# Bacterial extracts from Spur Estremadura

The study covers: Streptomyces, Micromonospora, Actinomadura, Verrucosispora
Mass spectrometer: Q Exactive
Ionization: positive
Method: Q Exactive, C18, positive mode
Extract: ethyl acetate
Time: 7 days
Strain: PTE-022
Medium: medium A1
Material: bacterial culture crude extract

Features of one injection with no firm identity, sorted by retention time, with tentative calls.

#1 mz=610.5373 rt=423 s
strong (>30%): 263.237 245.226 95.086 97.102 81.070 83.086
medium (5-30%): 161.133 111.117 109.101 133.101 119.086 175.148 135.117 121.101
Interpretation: By mass alone: 111.117 C8H15+, 97.102 C7H13+, 83.086 C6H11+. Candidate ion formulas, none certain: C37H72NO5+ (96% of fragment height).

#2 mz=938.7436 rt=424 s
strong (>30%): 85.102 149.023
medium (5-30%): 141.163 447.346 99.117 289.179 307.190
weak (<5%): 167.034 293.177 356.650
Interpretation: By mass alone: 141.163 C10H21+, 99.117 C7H15+, 85.102 C6H13+.

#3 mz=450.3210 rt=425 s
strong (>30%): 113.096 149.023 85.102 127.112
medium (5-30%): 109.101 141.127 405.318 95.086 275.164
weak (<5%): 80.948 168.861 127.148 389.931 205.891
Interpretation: C26H44NO5+; most likely C26H40O5 as [M+NH4]+. No structure assigned. Class: Benzene and substituted derivatives. Estimated probability 0.83.
Assigned peaks: m/z 275.164 C17H23O3+ | m/z 149.023 C8H5O3+ | m/z 141.127 C9H17O+ | m/z 127.112 C8H15O+ | m/z 113.096 C7H13O+ | m/z 109.101 C8H13+ | m/z 95.086 C7H11+ | m/z 85.102 C6H13+

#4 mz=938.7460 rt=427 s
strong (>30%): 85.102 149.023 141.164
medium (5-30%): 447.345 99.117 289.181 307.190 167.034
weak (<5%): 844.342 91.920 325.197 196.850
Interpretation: By mass alone: 141.164 C10H21+, 99.117 C7H15+, 85.102 C6H13+.

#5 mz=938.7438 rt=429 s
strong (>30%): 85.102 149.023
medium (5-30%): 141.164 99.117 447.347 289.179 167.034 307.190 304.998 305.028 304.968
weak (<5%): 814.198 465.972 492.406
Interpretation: By mass alone: 141.164 C10H21+, 99.117 C7H15+, 85.102 C6H13+.

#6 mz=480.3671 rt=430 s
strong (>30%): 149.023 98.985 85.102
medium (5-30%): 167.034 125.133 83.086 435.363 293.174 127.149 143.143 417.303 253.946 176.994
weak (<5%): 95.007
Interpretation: C28H50NO5+; most likely C28H46O5 as [M+NH4]+. No structure assigned. Class: Benzene and substituted derivatives. Estimated probability 0.85.
Assigned peaks: m/z 417.303 C26H41O4+ | m/z 293.174 C17H25O4+ | m/z 167.034 C8H7O4+ | m/z 149.023 C8H5O3+ | m/z 143.143 C9H19O+ | m/z 127.149 C9H19+ | m/z 125.133 C9H17+ | m/z 85.102 C6H13+ | m/z 83.086 C6H11+

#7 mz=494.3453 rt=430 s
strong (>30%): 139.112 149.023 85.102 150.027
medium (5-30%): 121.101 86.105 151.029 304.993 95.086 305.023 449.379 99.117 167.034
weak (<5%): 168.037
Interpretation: Composition C28H48NO6+; not identified further. A better scan would help confirm this. Estimated probability 0.95.
Assigned peaks: m/z 167.034 C8H7O4+ | m/z 149.023 C8H5O3+ | m/z 139.112 C9H15O+ | m/z 121.101 C9H13+ | m/z 99.117 C7H15+ | m/z 95.086 C7H11+ | m/z 85.102 C6H13+

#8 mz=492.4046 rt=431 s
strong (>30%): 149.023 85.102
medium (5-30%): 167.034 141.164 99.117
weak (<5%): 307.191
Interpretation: Tentatively Diundecyl phthalate, CCCCCCCCCCCOC(=O)c1ccccc1C(=O)OCCCCCCCCCCC or a related isomer (C30H50O4, [M+NH4]+). Class: Benzene and substituted derivatives. Estimated probability 0.51.
Assigned peaks: m/z 167.034 C8H7O4+ | m/z 149.023 C8H5O3+ | m/z 141.164 C10H21+ | m/z 99.117 C7H15+ | m/z 85.102 C6H13+
Candidates for C30H50O4 [M+NH4]+, with the chance of each: Diundecyl phthalate, CCCCCCCCCCCOC(=O)c1ccccc1C(=O)OCCCCCCCCCCC, p=51% | bis(9-methyldecyl) benzene-1,2-dicarboxylate, CC(C)CCCCCCCCOC(=O)c1ccccc1C(=O)OCCCCCCCCC(C)C, p=3% | other, p=46%

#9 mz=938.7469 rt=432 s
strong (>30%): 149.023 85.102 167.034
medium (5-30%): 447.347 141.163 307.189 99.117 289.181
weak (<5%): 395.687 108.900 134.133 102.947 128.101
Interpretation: By mass alone: 141.163 C10H21+, 99.117 C7H15+, 85.102 C6H13+.

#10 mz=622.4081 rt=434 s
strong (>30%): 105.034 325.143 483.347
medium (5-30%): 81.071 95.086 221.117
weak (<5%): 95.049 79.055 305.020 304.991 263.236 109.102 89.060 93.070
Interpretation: Candidate ion formulas, none certain: C31H61NO9P+ (98% of fragment height).

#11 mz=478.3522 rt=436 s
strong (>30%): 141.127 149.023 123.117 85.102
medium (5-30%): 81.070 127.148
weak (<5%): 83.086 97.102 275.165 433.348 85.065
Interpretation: Best ion formula, uncertain: C28H48NO5+. Estimated probability 0.81.
Assigned peaks: m/z 149.023 C8H5O3+ | m/z 141.127 C9H17O+ | m/z 127.148 C9H19+ | m/z 123.117 C9H15+ | m/z 85.102 C6H13+ | m/z 81.070 C6H9+

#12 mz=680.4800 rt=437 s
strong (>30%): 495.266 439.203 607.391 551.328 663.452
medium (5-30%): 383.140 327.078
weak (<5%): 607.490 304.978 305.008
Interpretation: Likely Tris(2,4-di-tert-butylphenyl)phosphate, CC(C)(C)c1ccc(OP(=O)(Oc2ccc(C(C)(C)C)cc2C(C)(C)C)Oc2ccc(C(C)(C)C)cc2C(C)(C)C)c(C(C)(C)C)c1 (C42H63O4P, [M+NH4]+). Class: Organic phosphoric acids and derivatives. Estimated probability 0.75.
Assigned peaks: m/z 663.452 C42H64O4P+ | m/z 607.391 C38H56O4P+ | m/z 551.328 C34H48O4P+ | m/z 495.266 C30H40O4P+ | m/z 439.203 C26H32O4P+ | m/z 383.140 C22H24O4P+
Candidates for C42H63O4P [M+NH4]+, with the chance of each: Tris(2,4-di-tert-butylphenyl)phosphate, CC(C)(C)c1ccc(OP(=O)(Oc2ccc(C(C)(C)C)cc2C(C)(C)C)Oc2ccc(C(C)(C)C)cc2C(C)(C)C)c(C(C)(C)C)c1, p=75% | other, p=25%

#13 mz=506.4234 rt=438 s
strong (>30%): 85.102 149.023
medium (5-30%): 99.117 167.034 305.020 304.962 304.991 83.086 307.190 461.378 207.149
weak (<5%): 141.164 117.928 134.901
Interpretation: Best ion formula, uncertain: C31H56NO4+. This ion alone may not settle the call. Estimated probability 0.61.
Assigned peaks: m/z 307.190 C18H27O4+ | m/z 167.034 C8H7O4+ | m/z 149.023 C8H5O3+ | m/z 141.164 C10H21+ | m/z 99.117 C7H15+ | m/z 85.102 C6H13+ | m/z 83.086 C6H11+

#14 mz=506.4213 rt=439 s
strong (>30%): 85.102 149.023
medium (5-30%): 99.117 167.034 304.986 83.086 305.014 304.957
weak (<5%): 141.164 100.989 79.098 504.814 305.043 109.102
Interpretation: Best ion formula, uncertain: C31H56NO4+. This ion alone may not settle the call. Estimated probability 0.68.
Assigned peaks: m/z 167.034 C8H7O4+ | m/z 149.023 C8H5O3+ | m/z 141.164 C10H21+ | m/z 99.117 C7H15+ | m/z 85.102 C6H13+ | m/z 83.086 C6H11+

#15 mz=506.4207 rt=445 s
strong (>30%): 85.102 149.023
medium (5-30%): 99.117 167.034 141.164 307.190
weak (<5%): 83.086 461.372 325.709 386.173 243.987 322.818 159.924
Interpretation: Best ion formula, uncertain: C31H56NO4+. This ion alone may not settle the call. Estimated probability 0.68.
Assigned peaks: m/z 307.190 C18H27O4+ | m/z 167.034 C8H7O4+ | m/z 149.023 C8H5O3+ | m/z 141.164 C10H21+ | m/z 99.117 C7H15+ | m/z 85.102 C6H13+ | m/z 83.086 C6H11+

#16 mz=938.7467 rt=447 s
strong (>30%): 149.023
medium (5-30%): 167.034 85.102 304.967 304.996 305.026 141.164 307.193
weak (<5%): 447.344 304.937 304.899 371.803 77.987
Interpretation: By mass alone: 141.164 C10H21+, 85.102 C6H13+.

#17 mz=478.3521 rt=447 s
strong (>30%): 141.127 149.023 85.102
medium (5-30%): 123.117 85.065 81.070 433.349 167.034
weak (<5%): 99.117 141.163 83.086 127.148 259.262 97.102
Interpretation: Best ion formula, uncertain: C28H48NO5+. Estimated probability 0.81.
Assigned peaks: m/z 167.034 C8H7O4+ | m/z 149.023 C8H5O3+ | m/z 141.163 C10H21+ | m/z 141.127 C9H17O+ | m/z 123.117 C9H15+ | m/z 99.117 C7H15+ | m/z 85.102 C6H13+ | m/z 85.065 C5H9O+ | m/z 81.070 C6H9+

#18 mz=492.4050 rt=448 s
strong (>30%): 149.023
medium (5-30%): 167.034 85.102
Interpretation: Tentatively Diundecyl phthalate, CCCCCCCCCCCOC(=O)c1ccccc1C(=O)OCCCCCCCCCCC or a related isomer (C30H50O4, [M+NH4]+). Class: Benzene and substituted derivatives. Estimated probability 0.52.
Assigned peaks: m/z 167.034 C8H7O4+ | m/z 149.023 C8H5O3+ | m/z 85.102 C6H13+
Candidates for C30H50O4 [M+NH4]+, with the chance of each: Diundecyl phthalate, CCCCCCCCCCCOC(=O)c1ccccc1C(=O)OCCCCCCCCCCC, p=52% | bis(9-methyldecyl) benzene-1,2-dicarboxylate, CC(C)CCCCCCCCOC(=O)c1ccccc1C(=O)OCCCCCCCCC(C)C, p=3% | other, p=45%

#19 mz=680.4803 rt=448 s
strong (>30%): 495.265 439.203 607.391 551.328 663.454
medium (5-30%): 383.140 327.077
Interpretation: Likely Tris(2,4-di-tert-butylphenyl)phosphate, CC(C)(C)c1ccc(OP(=O)(Oc2ccc(C(C)(C)C)cc2C(C)(C)C)Oc2ccc(C(C)(C)C)cc2C(C)(C)C)c(C(C)(C)C)c1 (C42H63O4P, [M+NH4]+). Class: Organic phosphoric acids and derivatives. Estimated probability 0.76.
Assigned peaks: m/z 663.454 C42H64O4P+ | m/z 607.391 C38H56O4P+ | m/z 551.328 C34H48O4P+ | m/z 495.265 C30H40O4P+ | m/z 439.203 C26H32O4P+ | m/z 383.140 C22H24O4P+ | m/z 327.077 C18H16O4P+
Candidates for C42H63O4P [M+NH4]+, with the chance of each: Tris(2,4-di-tert-butylphenyl)phosphate, CC(C)(C)c1ccc(OP(=O)(Oc2ccc(C(C)(C)C)cc2C(C)(C)C)Oc2ccc(C(C)(C)C)cc2C(C)(C)C)c(C(C)(C)C)c1, p=76% | other, p=24%

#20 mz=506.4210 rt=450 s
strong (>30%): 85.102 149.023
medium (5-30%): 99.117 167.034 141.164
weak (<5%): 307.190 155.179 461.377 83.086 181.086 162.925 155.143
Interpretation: Best ion formula, uncertain: C29H57NNaO4+. This ion alone may not settle the call. Estimated probability 0.51.
Assigned peaks: m/z 307.190 C16H28NaO4+ | m/z 141.164 C10H21+ | m/z 99.117 C7H15+ | m/z 85.102 C6H13+

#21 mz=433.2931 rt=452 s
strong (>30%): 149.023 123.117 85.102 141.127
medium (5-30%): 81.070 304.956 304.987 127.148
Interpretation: C26H41O5+; most likely C26H40O5 as [M+H]+. No structure assigned. Class: Benzene and substituted derivatives. Estimated probability 0.82.
Assigned peaks: m/z 149.023 C8H5O3+ | m/z 141.127 C9H17O+ | m/z 127.148 C9H19+ | m/z 123.117 C9H15+ | m/z 85.102 C6H13+ | m/z 81.070 C6H9+

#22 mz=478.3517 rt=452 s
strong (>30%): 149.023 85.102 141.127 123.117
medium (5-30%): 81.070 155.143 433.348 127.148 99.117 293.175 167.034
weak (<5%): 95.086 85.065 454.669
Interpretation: Best ion formula, uncertain: C28H48NO5+. Estimated probability 0.81.
Assigned peaks: m/z 293.175 C17H25O4+ | m/z 167.034 C8H7O4+ | m/z 155.143 C10H19O+ | m/z 149.023 C8H5O3+ | m/z 141.127 C9H17O+ | m/z 127.148 C9H19+ | m/z 123.117 C9H15+ | m/z 99.117 C7H15+ | m/z 95.086 C7H11+ | m/z 85.102 C6H13+ | m/z 81.070 C6H9+

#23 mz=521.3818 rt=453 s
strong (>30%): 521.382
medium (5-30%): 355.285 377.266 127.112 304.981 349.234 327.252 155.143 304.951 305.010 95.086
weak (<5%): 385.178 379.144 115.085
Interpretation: Best ion formula, uncertain: C29H54NaO6+.
Assigned peaks: m/z 521.382 C29H54NaO6+ precursor | m/z 377.266 C21H38NaO4+ | m/z 349.234 C19H34NaO4+ | m/z 155.143 C10H19O+ | m/z 127.112 C8H15O+ | m/z 95.086 C7H11+

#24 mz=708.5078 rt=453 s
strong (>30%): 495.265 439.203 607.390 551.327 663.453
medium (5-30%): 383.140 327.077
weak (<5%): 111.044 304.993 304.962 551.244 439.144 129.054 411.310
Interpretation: Precursor loses C2H7N to 663.453. Candidate ion formulas, none certain: C37H76NO7P2+ (89% of fragment height).

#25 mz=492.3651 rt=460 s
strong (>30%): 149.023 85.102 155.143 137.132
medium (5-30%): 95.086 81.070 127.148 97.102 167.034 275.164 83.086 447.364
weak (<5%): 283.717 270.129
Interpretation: By mass alone: 127.148 C9H19+, 97.102 C7H13+, 85.102 C6H13+, 83.086 C6H11+.

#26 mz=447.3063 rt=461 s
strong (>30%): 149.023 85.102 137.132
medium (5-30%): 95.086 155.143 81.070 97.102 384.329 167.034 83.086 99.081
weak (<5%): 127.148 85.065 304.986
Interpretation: C27H43O5+; most likely C27H42O5 as [M+H]+. No structure assigned. Estimated probability 0.73.
Assigned peaks: m/z 167.034 C8H7O4+ | m/z 155.143 C10H19O+ | m/z 149.023 C8H5O3+ | m/z 137.132 C10H17+ | m/z 127.148 C9H19+ | m/z 99.081 C6H11O+ | m/z 97.102 C7H13+ | m/z 95.086 C7H11+ | m/z 85.102 C6H13+ | m/z 83.086 C6H11+ | m/z 81.070 C6H9+

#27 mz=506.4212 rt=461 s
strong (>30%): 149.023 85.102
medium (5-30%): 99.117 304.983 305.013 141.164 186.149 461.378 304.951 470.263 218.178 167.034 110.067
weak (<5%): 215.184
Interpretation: By mass alone: 141.164 C10H21+, 99.117 C7H15+, 85.102 C6H13+.

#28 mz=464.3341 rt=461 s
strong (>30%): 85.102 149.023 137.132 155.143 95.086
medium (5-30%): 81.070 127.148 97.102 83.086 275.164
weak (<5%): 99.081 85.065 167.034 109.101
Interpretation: Best ion formula, uncertain: C27H46NO5+. This ion alone may not settle the call. Estimated probability 0.62.
Assigned peaks: m/z 275.164 C17H23O3+ | m/z 155.143 C10H19O+ | m/z 149.023 C8H5O3+ | m/z 137.132 C10H17+ | m/z 127.148 C9H19+ | m/z 99.081 C6H11O+ | m/z 97.102 C7H13+ | m/z 95.086 C7H11+ | m/z 85.102 C6H13+ | m/z 83.086 C6H11+ | m/z 81.070 C6H9+

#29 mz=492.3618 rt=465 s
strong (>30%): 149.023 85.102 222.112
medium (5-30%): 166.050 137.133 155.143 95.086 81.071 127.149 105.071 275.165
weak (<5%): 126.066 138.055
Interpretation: By mass alone: 127.149 C9H19+, 85.102 C6H13+, 81.071 C6H9+.
